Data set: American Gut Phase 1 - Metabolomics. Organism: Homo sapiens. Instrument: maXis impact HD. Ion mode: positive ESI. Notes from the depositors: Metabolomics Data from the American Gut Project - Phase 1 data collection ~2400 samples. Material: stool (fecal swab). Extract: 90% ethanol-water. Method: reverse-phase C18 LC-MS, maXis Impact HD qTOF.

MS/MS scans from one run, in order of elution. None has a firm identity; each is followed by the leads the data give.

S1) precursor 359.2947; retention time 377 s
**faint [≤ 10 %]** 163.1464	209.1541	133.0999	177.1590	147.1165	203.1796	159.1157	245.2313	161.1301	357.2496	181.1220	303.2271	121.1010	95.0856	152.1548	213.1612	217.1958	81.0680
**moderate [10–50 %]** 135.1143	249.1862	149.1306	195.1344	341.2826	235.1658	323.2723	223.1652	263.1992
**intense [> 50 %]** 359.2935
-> Composition C24H39O2+; not identified further.

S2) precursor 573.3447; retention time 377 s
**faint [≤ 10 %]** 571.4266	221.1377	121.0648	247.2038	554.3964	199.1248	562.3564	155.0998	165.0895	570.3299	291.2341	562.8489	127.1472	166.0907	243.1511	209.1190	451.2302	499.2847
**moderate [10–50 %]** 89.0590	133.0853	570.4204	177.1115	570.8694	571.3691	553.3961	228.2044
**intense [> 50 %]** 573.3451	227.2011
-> Low-mass fragments fit 133.0853 C6H13O3+, 127.1472 C9H19+, 121.0648 C8H9O+, 89.0590 C4H9O2+. Formula: undetermined. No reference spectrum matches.

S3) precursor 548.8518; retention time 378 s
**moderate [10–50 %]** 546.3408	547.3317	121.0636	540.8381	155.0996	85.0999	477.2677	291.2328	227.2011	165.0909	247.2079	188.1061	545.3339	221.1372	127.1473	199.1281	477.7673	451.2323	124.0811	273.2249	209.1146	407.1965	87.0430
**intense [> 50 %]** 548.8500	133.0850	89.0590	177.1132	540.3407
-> Low-mass fragments fit 165.0909 C10H13O2+, 127.1473 C9H19+, 89.0590 C4H9O2+. Formula: undetermined. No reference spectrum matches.
